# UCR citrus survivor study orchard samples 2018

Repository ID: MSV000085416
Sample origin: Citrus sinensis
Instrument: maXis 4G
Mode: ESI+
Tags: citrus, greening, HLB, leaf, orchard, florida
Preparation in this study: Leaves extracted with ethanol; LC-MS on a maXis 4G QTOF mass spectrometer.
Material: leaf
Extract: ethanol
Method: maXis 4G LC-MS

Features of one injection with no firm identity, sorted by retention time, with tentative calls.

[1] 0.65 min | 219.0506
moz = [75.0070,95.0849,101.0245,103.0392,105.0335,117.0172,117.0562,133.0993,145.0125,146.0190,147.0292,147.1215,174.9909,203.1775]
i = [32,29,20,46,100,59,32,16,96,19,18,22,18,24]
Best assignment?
Best ion formula, uncertain: C8H11O7+. This scan alone may not settle the call.

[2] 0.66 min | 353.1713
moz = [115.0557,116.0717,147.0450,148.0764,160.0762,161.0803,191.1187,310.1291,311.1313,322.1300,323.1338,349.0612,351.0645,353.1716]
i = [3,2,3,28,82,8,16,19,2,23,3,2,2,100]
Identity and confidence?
Tentatively CNCCc1c[nH]c2ccc(OC3OC(CO)C(O)C(O)C3O)cc12 or a related isomer (C17H24N2O6, [M+H]+).
Peak assignments: 353.1716 precursor | 310.1291 C15H20NO6+ loss of C2H5N | 191.1187 C11H15N2O+ | 160.0762 C10H10NO+ | 148.0764 C9H10NO+
Structure candidates for C17H24N2O6 [M+H]+, most likely first: 63% CNCCc1c[nH]c2ccc(OC3OC(CO)C(O)C(O)C3O)cc12 | 3% CNCCc1c[nH]c2cc(OC3OC(CO)C(O)C(O)C3O)ccc12 (in silico) | 34% something else

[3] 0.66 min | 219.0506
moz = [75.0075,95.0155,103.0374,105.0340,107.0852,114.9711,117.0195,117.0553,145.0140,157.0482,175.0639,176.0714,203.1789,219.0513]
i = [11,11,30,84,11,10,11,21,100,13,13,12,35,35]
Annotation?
Best ion formula, uncertain: C8H11O7+. This scan alone may not settle the call.
Peak assignments: 219.0513 precursor | 145.0140 C5H5O5+ loss of C3H6O2 | 117.0553 C5H9O3+ | 105.0340 C7H5O+ | 75.0075 C2H3O3+

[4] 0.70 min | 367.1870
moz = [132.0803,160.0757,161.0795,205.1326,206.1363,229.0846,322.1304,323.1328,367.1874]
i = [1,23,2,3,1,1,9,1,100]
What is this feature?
Tentatively CN(C)CCc1c[nH]c2ccc(OC3OC(CO)C(O)C(O)C3O)cc12 or a related isomer (C18H26N2O6, [M+H]+).
Peak assignments: 367.1874 precursor | 205.1326 C12H17N2O+ | 160.0757 C10H10NO+
Structure candidates for C18H26N2O6 [M+H]+, most likely first: 54% CN(C)CCc1c[nH]c2ccc(OC3OC(CO)C(O)C(O)C3O)cc12 | 18% CN(C)CCc1c[nH]c2cc(OC3OC(CO)C(O)C(O)C3O)ccc12 | 28% something else

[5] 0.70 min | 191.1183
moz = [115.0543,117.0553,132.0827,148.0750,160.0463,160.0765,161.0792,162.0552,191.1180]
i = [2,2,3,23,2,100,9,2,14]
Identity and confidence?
Likely formula C11H14N2O ([M+H]+, ion C11H15N2O+). This scan alone may not settle the call.
Peak assignments: 191.1180 precursor | 160.0765 C10H10NO+ loss of CH5N | 148.0750 C9H10NO+ loss of C2H5N
Structure candidates for C11H14N2O [M+H]+, most likely first: 29% N-Methylserotonin, CNCCc1c[nH]c2ccc(O)cc12 | 20% Norpsilocin, CNCCc1c[nH]c2cccc(O)c12 | 51% something else

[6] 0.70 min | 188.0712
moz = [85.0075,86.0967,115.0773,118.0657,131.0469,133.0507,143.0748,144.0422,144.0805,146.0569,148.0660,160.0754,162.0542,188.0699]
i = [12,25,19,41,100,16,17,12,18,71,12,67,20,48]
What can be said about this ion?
Best ion formula, uncertain: C11H10NO2+.

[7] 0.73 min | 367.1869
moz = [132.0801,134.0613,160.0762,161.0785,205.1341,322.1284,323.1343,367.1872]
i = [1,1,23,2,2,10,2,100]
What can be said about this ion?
Tentatively CN(C)CCc1c[nH]c2ccc(OC3OC(CO)C(O)C(O)C3O)cc12 or a related isomer (C18H26N2O6, [M+H]+).
Peak assignments: 367.1872 precursor | 322.1284 C16H20NO6+ loss of C2H7N | 205.1341 C12H17N2O+ | 160.0762 C10H10NO+ | 132.0801 C9H10N+
Structure candidates for C18H26N2O6 [M+H]+, most likely first: 54% CN(C)CCc1c[nH]c2ccc(OC3OC(CO)C(O)C(O)C3O)cc12 | 18% CN(C)CCc1c[nH]c2cc(OC3OC(CO)C(O)C(O)C3O)ccc12 | 28% something else

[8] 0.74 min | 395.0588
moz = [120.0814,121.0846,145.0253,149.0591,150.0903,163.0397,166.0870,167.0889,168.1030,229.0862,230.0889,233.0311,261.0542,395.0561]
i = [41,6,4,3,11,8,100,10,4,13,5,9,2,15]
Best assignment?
Best ion formula, uncertain: C17H20BrN2O4+.
Peak assignments: 395.0561 precursor | 229.0862 C14H13O3+ | 166.0870 C9H12NO2+ | 163.0397 C9H7O3+ | 120.0814 C8H10N+

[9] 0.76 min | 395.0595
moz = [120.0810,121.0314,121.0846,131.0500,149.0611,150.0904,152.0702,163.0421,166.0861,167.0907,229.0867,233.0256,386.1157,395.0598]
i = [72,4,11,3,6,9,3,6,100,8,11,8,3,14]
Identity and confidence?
Best ion formula, uncertain: C17H20BrN2O4+.
Peak assignments: 395.0598 precursor | 229.0867 C14H13O3+ | 166.0861 C9H12NO2+ | 150.0904 C9H12NO+ | 120.0810 C8H10N+

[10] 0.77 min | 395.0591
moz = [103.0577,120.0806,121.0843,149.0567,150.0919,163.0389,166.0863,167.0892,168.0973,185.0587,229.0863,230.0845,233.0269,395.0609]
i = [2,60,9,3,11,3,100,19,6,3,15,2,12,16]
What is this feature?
Best ion formula, uncertain: C17H20BrN2O4+.
Peak assignments: 395.0609 precursor | 229.0863 C14H13O3+ | 166.0863 C9H12NO2+ | 150.0919 C9H12NO+ | 120.0806 C8H10N+

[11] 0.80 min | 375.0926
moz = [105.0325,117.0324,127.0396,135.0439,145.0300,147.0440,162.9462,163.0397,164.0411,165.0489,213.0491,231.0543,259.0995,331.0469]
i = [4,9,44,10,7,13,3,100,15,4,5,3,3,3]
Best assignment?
Best ion formula, uncertain: C15H19O11+. This scan alone may not settle the call.
Peak assignments: 163.0397 C9H7O3+ | 147.0440 C9H7O2+ | 135.0439 C8H7O2+ | 127.0396 C6H7O3+

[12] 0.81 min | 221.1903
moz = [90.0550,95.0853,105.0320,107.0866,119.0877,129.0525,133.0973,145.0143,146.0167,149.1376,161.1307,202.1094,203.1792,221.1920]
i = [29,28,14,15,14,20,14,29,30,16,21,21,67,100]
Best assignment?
Mass differences fit H2O to 203.1792. Fragments with one fitting formula: 95.0853 C7H11+.

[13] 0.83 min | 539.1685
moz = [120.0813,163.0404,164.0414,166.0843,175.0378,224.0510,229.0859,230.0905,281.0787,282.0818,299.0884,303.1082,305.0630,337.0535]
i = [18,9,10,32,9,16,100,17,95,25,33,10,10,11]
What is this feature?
Fragments with one fitting formula: 120.0813 C8H10N+.

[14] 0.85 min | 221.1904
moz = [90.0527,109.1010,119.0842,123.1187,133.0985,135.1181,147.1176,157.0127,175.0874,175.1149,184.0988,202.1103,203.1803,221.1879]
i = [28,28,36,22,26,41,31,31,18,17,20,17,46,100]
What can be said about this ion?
Mass differences fit H2O to 203.1803. Fragments with one fitting formula: 109.1010 C8H13+.

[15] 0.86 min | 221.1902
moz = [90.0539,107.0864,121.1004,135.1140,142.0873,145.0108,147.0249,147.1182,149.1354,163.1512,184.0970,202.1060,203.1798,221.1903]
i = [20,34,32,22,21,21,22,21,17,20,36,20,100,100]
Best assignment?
Composition C15H25O+; not identified further.

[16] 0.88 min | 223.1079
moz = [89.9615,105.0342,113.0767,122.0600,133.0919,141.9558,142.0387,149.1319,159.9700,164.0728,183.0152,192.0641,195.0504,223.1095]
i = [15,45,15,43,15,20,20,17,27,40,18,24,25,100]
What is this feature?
Fragments with one fitting formula: 122.0600 C7H8NO+.

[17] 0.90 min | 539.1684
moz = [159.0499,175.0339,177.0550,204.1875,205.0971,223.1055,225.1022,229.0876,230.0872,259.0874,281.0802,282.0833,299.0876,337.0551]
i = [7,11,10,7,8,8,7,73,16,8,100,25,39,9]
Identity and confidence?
Composition C30H28NaO8+; not identified further.

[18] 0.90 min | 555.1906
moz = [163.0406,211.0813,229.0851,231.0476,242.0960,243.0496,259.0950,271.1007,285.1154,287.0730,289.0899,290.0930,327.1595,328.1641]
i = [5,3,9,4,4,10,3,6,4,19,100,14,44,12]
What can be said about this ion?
Best ion formula, uncertain: C20H36NaO16+. This scan alone may not settle the call.
Peak assignments: 289.0899 C10H18NaO8+ | 287.0730 C10H16NaO8+ | 243.0496 C10H11O7+ | 229.0851 C14H13O3+

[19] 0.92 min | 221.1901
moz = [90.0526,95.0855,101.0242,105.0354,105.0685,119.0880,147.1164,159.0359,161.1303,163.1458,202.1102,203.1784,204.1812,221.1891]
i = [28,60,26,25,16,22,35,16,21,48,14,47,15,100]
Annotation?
Composition C15H25O+; not identified further. Much of the strong signal is not assigned to this ion.

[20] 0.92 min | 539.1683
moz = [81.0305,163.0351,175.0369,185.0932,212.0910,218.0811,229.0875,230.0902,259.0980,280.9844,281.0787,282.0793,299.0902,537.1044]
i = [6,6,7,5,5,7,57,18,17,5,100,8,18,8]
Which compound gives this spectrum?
Composition C30H28NaO8+; not identified further.

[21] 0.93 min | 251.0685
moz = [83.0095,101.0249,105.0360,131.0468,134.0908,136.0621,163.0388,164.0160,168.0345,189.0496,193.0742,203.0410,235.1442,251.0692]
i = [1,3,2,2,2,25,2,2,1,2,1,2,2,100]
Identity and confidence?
Best ion formula, uncertain: C14H12NaO3+. Another ion of the same compound would help confirm this.

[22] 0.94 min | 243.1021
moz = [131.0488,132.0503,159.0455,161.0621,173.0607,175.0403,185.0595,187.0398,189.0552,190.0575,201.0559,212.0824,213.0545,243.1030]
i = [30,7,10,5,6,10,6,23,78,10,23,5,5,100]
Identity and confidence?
Likely formula C15H14O3 ([M+H]+, ion C15H15O3+). This scan alone may not settle the call.
Peak assignments: 243.1030 precursor | 213.0545 C13H9O3+ loss of C2H6 | 189.0552 C11H9O3+ loss of C4H6 | 187.0398 C11H7O3+ loss of C4H8 | 185.0595 C12H9O2+ loss of C3H6O | 173.0607 C11H9O2+ loss of C4H6O | 131.0488 C9H7O+

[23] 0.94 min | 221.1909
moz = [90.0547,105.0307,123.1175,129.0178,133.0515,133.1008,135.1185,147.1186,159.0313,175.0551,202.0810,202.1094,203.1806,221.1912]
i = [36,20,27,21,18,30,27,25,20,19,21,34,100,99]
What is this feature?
Best ion formula, uncertain: C15H25O+. Much of the strong signal is not assigned to this ion.

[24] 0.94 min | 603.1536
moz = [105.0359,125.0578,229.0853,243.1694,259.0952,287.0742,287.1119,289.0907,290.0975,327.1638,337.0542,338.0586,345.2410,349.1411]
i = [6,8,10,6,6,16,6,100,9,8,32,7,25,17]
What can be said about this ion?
Best ion formula, uncertain: C23H32NaO17+.

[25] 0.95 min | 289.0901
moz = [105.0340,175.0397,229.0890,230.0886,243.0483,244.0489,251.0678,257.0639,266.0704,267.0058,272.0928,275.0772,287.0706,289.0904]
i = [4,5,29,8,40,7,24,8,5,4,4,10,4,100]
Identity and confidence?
Mass differences fit CH4O to 257.0639, C2H6O to 243.0483.

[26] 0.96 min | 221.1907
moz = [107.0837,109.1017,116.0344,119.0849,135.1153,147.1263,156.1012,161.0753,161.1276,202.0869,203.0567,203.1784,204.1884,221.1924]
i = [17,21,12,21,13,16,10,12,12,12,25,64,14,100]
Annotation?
Fragments with one fitting formula: 109.1017 C8H13+.

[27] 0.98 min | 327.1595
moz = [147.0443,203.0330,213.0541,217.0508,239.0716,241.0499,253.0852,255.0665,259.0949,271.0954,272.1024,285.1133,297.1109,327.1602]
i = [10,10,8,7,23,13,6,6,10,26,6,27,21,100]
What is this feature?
Likely formula C20H22O4 ([M+H]+, ion C20H23O4+).

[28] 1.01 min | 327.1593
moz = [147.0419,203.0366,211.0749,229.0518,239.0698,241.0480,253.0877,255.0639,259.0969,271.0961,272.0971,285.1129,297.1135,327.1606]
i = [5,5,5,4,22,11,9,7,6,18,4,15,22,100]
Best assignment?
Composition C20H23O4+; not identified further. This scan alone may not settle the call.

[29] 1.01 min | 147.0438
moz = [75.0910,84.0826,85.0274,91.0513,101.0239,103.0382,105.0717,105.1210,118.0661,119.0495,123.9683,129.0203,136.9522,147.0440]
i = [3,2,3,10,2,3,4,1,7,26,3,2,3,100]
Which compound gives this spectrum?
Composition C9H7O2+; not identified further. This scan alone may not settle the call.
